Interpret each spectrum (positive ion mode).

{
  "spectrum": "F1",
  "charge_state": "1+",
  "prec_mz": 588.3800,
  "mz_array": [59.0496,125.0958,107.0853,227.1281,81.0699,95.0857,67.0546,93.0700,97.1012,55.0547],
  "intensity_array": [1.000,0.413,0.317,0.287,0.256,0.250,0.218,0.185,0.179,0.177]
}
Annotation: Small ions: 125.0958 C8H13O+, 107.0853 C8H11+, 97.1012 C7H13+, 95.0857 C7H11+, 93.0700 C7H9+, 81.0699 C6H9+, 67.0546 C5H7+, 59.0496 C3H7O+, 55.0547 C4H7+. Formula candidates: C34H55NO5P+ (score 0.28, explains 100%). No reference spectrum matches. RT = 5.9 min

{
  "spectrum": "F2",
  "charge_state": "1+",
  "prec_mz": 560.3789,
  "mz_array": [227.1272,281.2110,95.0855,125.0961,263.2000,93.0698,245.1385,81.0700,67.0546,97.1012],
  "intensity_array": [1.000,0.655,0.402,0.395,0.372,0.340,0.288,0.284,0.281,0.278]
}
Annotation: Formula candidates: C29H54NO9+ (score 0.80, explains 96%). Assuming C29H54NO9+: peaks explained: 281.2110 C17H29O3+, 263.2000 C17H27O2+, 245.1385 C12H21O5+, 227.1272 C12H19O4+, 125.0961 C8H13O+, 97.1012 C7H13+, 95.0855 C7H11+, 93.0698 C7H9+, 81.0700 C6H9+, 67.0546 C5H7+. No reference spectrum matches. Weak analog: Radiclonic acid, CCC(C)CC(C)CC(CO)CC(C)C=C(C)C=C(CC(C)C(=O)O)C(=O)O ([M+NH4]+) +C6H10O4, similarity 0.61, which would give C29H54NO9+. RT = 6.3 min

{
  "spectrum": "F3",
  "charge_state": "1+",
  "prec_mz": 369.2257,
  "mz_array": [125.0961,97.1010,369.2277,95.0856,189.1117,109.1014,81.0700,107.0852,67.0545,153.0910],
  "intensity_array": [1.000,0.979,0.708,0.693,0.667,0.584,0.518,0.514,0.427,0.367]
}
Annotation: Ion formula probably C20H33O6+. A better scan would help confirm this. RT = 6.3 min.
Peaks:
  67.0545 = C5H7+
  81.0700 = C6H9+
  95.0856 = C7H11+
  97.1010 = C7H13+
  107.0852 = C8H11+
  109.1014 = C8H13+
  125.0961 = C8H13O+
  153.0910 = C9H13O2+
  189.1117 = C9H17O4+
  369.2277 = C20H33O6+ precursor

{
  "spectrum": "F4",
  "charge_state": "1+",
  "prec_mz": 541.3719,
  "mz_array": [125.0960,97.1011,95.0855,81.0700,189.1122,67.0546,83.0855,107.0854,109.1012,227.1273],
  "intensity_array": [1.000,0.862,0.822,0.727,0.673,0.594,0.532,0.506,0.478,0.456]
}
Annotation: Ion formula probably C30H53O8+. RT = 6.1 min.
Peaks:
  67.0546 = C5H7+
  81.0700 = C6H9+
  83.0855 = C6H11+
  95.0855 = C7H11+
  97.1011 = C7H13+
  107.0854 = C8H11+
  109.1012 = C8H13+
  125.0960 = C8H13O+
  189.1122 = C9H17O4+
  227.1273 = C12H19O4+

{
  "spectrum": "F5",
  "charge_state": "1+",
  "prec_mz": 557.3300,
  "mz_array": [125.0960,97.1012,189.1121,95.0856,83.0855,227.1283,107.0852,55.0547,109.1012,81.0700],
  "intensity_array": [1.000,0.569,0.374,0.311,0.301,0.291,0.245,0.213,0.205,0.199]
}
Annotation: Small ions: 125.0960 C8H13O+, 109.1012 C8H13+, 107.0852 C8H11+, 97.1012 C7H13+, 95.0856 C7H11+, 83.0855 C6H11+, 81.0700 C6H9+, 55.0547 C4H7+. Formula candidates: C29H49O10+ (score 0.47, explains 100%). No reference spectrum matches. RT = 6.0 min

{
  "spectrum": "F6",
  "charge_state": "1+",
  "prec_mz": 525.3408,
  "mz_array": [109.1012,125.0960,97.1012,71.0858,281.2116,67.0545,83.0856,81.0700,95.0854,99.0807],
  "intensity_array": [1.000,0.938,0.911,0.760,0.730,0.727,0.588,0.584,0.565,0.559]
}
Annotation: Formula candidates: C29H49O8+ (score 0.80, explains 100%). Assuming C29H49O8+: main product ions: 281.2116 C17H29O3+, 125.0960 C8H13O+, 109.1012 C8H13+, 99.0807 C6H11O+, 97.1012 C7H13+, 95.0854 C7H11+, 83.0856 C6H11+, 81.0700 C6H9+, 71.0858 C5H11+, 67.0545 C5H7+. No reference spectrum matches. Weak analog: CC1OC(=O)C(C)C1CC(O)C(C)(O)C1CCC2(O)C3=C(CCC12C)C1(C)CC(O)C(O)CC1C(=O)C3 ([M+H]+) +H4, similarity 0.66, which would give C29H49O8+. RT = 6.2 min

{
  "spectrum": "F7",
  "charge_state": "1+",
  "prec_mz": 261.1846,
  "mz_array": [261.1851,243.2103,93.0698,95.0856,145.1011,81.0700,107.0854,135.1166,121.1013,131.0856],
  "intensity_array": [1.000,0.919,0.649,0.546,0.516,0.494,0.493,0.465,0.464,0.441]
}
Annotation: Ion formula C17H25O2+; adduct and structure open. RT = 6.3 min.
Peaks:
  81.0700 = C6H9+
  93.0698 = C7H9+
  95.0856 = C7H11+
  107.0854 = C8H11+
  131.0856 = C10H11+
  135.1166 = C10H15+
  145.1011 = C11H13+
  261.1851 = C17H25O2+ precursor

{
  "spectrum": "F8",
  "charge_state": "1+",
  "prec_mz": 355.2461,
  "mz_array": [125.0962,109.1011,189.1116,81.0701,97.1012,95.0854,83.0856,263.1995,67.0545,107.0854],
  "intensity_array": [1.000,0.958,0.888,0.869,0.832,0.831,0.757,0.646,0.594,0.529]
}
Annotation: Ion C20H35O5+, likely [M+H]+ of C20H34O5; structure open. RT = 6.2 min.
Peaks:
  67.0545 = C5H7+
  81.0701 = C6H9+
  83.0856 = C6H11+
  95.0854 = C7H11+
  97.1012 = C7H13+
  107.0854 = C8H11+
  109.1011 = C8H13+
  125.0962 = C8H13O+
  189.1116 = C9H17O4+
  263.1995 = C17H27O2+ loss of C3H8O3

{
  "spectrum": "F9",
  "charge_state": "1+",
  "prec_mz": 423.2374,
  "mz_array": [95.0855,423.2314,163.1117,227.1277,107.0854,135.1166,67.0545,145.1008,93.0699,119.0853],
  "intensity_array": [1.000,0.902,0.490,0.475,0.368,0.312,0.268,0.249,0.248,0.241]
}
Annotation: Formula candidates: C23H35O7+ (score 0.87, explains 100%). If right, neutral C23H34O7, [M+H]+. Assuming C23H35O7+: main product ions: 227.1277 C12H19O4+, 163.1117 C11H15O+, 145.1008 C11H13+, 135.1166 C10H15+, 119.0853 C9H11+, 107.0854 C8H11+, 95.0855 C7H11+, 93.0699 C7H9+, 67.0545 C5H7+. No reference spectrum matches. RT = 6.2 min

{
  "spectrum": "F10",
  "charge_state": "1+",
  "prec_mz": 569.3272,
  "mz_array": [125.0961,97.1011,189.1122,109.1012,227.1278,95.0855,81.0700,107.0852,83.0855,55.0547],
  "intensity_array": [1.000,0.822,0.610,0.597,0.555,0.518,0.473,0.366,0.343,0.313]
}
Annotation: Small ions: 125.0961 C8H13O+, 109.1012 C8H13+, 107.0852 C8H11+, 97.1011 C7H13+, 95.0855 C7H11+, 83.0855 C6H11+, 81.0700 C6H9+, 55.0547 C4H7+. Formula candidates: C25H49N2O12+ (score 0.34, explains 100%). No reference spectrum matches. RT = 6.2 min

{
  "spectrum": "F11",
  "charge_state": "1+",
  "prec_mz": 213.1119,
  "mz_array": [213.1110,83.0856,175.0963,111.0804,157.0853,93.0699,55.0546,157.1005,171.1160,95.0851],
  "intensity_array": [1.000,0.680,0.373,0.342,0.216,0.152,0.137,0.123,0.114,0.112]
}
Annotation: Ion C11H17O4+, likely [M+H]+ of C11H16O4; structure open. RT = 6.3 min.
Peaks:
  55.0546 = C4H7+
  83.0856 = C6H11+
  93.0699 = C7H9+
  95.0851 = C7H11+
  111.0804 = C7H11O+
  157.0853 = C8H13O3+ loss of C3H4O
  175.0963 = C8H15O4+ loss of C3H2
  213.1110 = C11H17O4+ precursor
Ranked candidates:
  8-oxo-8-prop-2-ynoxyoctanoic acid, C#CCOC(=O)CCCCCCC(=O)O as [M+H]+: 0.29
  8-(oxiran-2-ylmethoxy)-8-oxooctanoic acid, O=C(O)CCCCCCC(=O)OCC1CO1 as [M+H-H2O]+: 0.07
  not listed: 0.64

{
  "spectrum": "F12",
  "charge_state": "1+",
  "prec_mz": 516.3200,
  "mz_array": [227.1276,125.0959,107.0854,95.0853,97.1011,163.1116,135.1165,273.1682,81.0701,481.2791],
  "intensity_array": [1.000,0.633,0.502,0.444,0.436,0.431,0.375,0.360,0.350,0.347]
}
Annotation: Small ions: 163.1116 C11H15O+, 135.1165 C10H15+, 125.0959 C8H13O+, 107.0854 C8H11+, 97.1011 C7H13+, 95.0853 C7H11+, 81.0701 C6H9+. No confident formula. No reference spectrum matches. RT = 6.1 min

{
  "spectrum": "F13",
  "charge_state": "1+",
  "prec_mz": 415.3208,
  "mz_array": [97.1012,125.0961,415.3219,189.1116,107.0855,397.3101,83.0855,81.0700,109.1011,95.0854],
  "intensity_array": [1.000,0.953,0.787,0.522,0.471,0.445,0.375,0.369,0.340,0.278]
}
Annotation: Ion C27H43O3+, likely [M+H-2H2O]+ of C27H46O5; structure open. RT = 6.3 min.
Peaks:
  81.0700 = C6H9+
  83.0855 = C6H11+
  95.0854 = C7H11+
  97.1012 = C7H13+
  107.0855 = C8H11+
  109.1011 = C8H13+
  125.0961 = C8H13O+
  397.3101 = C27H41O2+ loss of H2O
  415.3219 = C27H43O3+ precursor

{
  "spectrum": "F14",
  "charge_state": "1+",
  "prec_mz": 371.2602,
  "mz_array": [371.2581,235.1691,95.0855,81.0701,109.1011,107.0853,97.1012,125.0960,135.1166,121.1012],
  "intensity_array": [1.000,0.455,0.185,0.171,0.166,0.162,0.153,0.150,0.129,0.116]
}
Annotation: Small ions: 135.1166 C10H15+, 125.0960 C8H13O+, 109.1011 C8H13+, 107.0853 C8H11+, 97.1012 C7H13+, 95.0855 C7H11+, 81.0701 C6H9+. Formula candidates: C21H39O3S+ (score 0.42, explains 91%). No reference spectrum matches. RT = 6.2 min

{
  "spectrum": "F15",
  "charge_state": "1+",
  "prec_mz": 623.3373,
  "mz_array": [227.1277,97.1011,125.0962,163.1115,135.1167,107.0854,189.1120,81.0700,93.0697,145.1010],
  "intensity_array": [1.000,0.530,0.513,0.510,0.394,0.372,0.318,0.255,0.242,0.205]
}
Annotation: Ion C31H52NaO11+, likely [M+Na]+ of C31H52O11; structure open. A better scan would help confirm this. RT = 6.0 min.
Peaks:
  81.0700 = C6H9+
  93.0697 = C7H9+
  97.1011 = C7H13+
  107.0854 = C8H11+
  125.0962 = C8H13O+
  135.1167 = C10H15+
  145.1010 = C11H13+
  163.1115 = C11H15O+
  189.1120 = C9H17O4+
  227.1277 = C12H19O4+

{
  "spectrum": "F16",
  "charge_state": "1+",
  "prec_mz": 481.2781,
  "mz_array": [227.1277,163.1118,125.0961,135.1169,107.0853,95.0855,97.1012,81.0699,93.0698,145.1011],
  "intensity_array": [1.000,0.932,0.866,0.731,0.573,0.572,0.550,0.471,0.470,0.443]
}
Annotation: Formula candidates: C26H41O8+ (score 0.74, explains 100%). Assuming C26H41O8+: assigned ions: 227.1277 C12H19O4+, 163.1118 C11H15O+, 145.1011 C11H13+, 135.1169 C10H15+, 125.0961 C8H13O+, 107.0853 C8H11+, 97.1012 C7H13+, 95.0855 C7H11+, 93.0698 C7H9+, 81.0699 C6H9+. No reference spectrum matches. RT = 6.1 min

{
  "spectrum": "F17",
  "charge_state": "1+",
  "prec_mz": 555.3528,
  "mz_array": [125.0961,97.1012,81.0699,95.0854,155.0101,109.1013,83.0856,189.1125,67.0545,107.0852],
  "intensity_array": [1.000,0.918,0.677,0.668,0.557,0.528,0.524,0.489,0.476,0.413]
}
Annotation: Ion formula probably C30H51O9+. RT = 6.1 min.
Peaks:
  67.0545 = C5H7+
  81.0699 = C6H9+
  83.0856 = C6H11+
  95.0854 = C7H11+
  97.1012 = C7H13+
  107.0852 = C8H11+
  109.1013 = C8H13+
  125.0961 = C8H13O+
  189.1125 = C9H17O4+

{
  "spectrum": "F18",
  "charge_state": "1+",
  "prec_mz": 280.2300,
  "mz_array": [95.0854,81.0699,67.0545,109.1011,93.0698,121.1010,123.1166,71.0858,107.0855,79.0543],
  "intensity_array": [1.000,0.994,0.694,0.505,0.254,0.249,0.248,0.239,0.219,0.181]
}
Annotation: Small ions: 79.0543 C6H7+, 71.0858 C5H11+, 67.0545 C5H7+. No confident formula. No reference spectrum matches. RT = 6.3 min

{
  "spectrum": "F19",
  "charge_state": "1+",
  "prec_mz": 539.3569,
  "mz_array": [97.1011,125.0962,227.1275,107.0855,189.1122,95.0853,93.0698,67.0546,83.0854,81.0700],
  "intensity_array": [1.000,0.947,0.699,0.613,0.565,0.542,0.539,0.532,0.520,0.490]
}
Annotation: Ion formula probably C30H51O8+. RT = 6.1 min.
Peaks:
  67.0546 = C5H7+
  81.0700 = C6H9+
  83.0854 = C6H11+
  93.0698 = C7H9+
  95.0853 = C7H11+
  97.1011 = C7H13+
  107.0855 = C8H11+
  125.0962 = C8H13O+
  189.1122 = C9H17O4+
  227.1275 = C12H19O4+

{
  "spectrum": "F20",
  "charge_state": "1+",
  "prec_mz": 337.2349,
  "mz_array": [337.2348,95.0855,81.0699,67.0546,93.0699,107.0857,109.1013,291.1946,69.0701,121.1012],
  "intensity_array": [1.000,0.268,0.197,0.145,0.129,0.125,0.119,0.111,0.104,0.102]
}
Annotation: Precursor loses C2H6O to 291.1946. Small ions: 109.1013 C8H13+, 107.0857 C8H11+, 95.0855 C7H11+, 93.0699 C7H9+, 81.0699 C6H9+, 69.0701 C5H9+, 67.0546 C5H7+. Formula candidates: C18H34NaO4+ (score 0.17, explains 91%). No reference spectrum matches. RT = 5.9 min

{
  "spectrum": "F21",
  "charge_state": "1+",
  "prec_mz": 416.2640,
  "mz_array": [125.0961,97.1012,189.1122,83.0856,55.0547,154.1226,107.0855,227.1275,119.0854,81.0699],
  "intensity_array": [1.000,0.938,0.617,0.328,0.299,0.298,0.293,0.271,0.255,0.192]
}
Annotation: Ion formula probably C21H38NO7+. RT = 6.0 min.
Peaks:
  55.0547 = C4H7+
  81.0699 = C6H9+
  83.0856 = C6H11+
  97.1012 = C7H13+
  107.0855 = C8H11+
  119.0854 = C9H11+
  125.0961 = C8H13O+
  154.1226 = C9H16NO+
  189.1122 = C9H17O4+
  227.1275 = C12H19O4+

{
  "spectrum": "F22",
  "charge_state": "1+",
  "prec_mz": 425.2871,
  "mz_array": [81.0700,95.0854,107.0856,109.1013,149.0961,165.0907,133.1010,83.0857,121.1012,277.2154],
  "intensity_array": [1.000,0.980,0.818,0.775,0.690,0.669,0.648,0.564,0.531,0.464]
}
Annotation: Ion formula probably C24H41O6+. A better scan would help confirm this. RT = 6.3 min.
Peaks:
  81.0700 = C6H9+
  83.0857 = C6H11+
  95.0854 = C7H11+
  107.0856 = C8H11+
  109.1013 = C8H13+
  133.1010 = C10H13+
  149.0961 = C10H13O+
  165.0907 = C10H13O2+
  277.2154 = C18H29O2+

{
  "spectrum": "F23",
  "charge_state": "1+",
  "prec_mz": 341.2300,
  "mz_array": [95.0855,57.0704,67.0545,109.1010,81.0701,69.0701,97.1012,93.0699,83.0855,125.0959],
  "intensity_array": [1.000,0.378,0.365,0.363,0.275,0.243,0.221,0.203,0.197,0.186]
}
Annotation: Ion formula probably C19H33O5+. RT = 6.1 min.
Peaks:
  57.0704 = C4H9+
  67.0545 = C5H7+
  69.0701 = C5H9+
  81.0701 = C6H9+
  83.0855 = C6H11+
  93.0699 = C7H9+
  95.0855 = C7H11+
  97.1012 = C7H13+
  109.1010 = C8H13+
  125.0959 = C8H13O+

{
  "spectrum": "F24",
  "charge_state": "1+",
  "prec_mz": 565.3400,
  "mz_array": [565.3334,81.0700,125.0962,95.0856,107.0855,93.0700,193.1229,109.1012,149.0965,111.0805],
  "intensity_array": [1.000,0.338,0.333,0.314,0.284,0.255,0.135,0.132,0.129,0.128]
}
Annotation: Small ions: 149.0965 C10H13O+, 125.0962 C8H13O+, 111.0805 C7H11O+, 109.1012 C8H13+, 107.0855 C8H11+, 95.0856 C7H11+, 93.0700 C7H9+, 81.0700 C6H9+. No confident formula. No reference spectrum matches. RT = 6.3 min

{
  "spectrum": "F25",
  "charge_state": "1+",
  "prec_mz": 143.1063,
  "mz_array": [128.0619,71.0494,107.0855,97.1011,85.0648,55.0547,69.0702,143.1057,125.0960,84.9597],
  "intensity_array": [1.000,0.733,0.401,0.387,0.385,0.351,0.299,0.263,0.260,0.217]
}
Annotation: Ion formula C8H15O2+; adduct and structure open. RT = 6.3 min.
Peaks:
  55.0547 = C4H7+ loss of C4H8O2
  69.0702 = C5H9+ loss of C3H6O2
  71.0494 = C4H7O+ loss of C4H8O
  85.0648 = C5H9O+ loss of C3H6O
  97.1011 = C7H13+ loss of CH2O2
  107.0855 = C8H11+ loss of 2 H2O
  125.0960 = C8H13O+ loss of H2O
  143.1057 = C8H15O2+ precursor

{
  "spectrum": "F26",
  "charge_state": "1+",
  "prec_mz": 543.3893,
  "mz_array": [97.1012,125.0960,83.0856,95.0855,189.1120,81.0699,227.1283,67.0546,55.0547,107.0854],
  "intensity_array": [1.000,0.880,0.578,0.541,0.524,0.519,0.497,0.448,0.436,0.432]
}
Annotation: Ion formula probably C30H55O8+. RT = 6.3 min.
Peaks:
  55.0547 = C4H7+
  67.0546 = C5H7+
  81.0699 = C6H9+
  83.0856 = C6H11+
  95.0855 = C7H11+
  97.1012 = C7H13+
  107.0854 = C8H11+
  125.0960 = C8H13O+
  189.1120 = C9H17O4+
  227.1283 = C12H19O4+

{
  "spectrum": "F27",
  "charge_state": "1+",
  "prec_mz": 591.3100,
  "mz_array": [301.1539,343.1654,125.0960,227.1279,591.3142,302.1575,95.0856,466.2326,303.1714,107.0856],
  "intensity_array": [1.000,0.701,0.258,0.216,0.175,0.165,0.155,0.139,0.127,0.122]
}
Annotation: Ion formula probably C31H47N2O7S+. This spectrum alone may not be enough to confirm it. RT = 5.9 min.
Peaks:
  95.0856 = C7H11+
  107.0856 = C8H11+
  125.0960 = C8H13O+
  227.1279 = C12H19O4+
  301.1539 = C17H21N2O3+
  343.1654 = C19H23N2O4+
  591.3142 = C31H47N2O7S+ precursor

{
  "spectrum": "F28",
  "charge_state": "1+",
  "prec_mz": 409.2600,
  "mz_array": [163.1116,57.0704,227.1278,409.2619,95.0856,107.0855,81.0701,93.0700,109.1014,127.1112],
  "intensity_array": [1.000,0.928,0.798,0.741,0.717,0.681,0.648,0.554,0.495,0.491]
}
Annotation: Small ions: 163.1116 C11H15O+, 109.1014 C8H13+, 107.0855 C8H11+, 95.0856 C7H11+, 93.0700 C7H9+, 81.0701 C6H9+, 57.0704 C4H9+. Formula candidates: C20H41O6S+ (score 0.09, explains 94%). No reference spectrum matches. RT = 6.3 min

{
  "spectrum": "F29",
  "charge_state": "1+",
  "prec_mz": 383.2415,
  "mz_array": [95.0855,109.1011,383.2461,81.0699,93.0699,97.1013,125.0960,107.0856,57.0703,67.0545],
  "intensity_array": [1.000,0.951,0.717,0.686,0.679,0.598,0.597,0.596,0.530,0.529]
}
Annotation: Formula candidates: C21H35O6+ (score 0.81, explains 100%). Assuming C21H35O6+: fragments: 125.0960 C8H13O+, 109.1011 C8H13+, 107.0856 C8H11+, 97.1013 C7H13+, 95.0855 C7H11+, 93.0699 C7H9+, 81.0699 C6H9+, 67.0545 C5H7+, 57.0703 C4H9+. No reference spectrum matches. RT = 6.0 min

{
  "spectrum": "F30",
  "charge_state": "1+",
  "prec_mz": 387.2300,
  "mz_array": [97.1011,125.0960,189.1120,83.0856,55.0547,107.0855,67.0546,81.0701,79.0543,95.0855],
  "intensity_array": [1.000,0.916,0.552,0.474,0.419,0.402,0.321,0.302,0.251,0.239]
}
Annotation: Small ions: 125.0960 C8H13O+, 107.0855 C8H11+, 97.1011 C7H13+, 95.0855 C7H11+, 83.0856 C6H11+, 81.0701 C6H9+, 79.0543 C6H7+, 67.0546 C5H7+, 55.0547 C4H7+. Formula candidates: C19H35N2O4S+ (score 0.16, explains 100%). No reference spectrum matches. RT = 6.2 min

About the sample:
Sample origin: Homo sapiens
Mass spectrometer: Q Exactive
Treatment: sleep restriction/sleep loss
Time: visit 2
Method: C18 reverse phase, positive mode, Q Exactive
Extract: ethanol-water (9:1)
Material: stool
Project: ONR Primary - Stool
Keywords: metabolomics, GNPS, Humans, Sleep
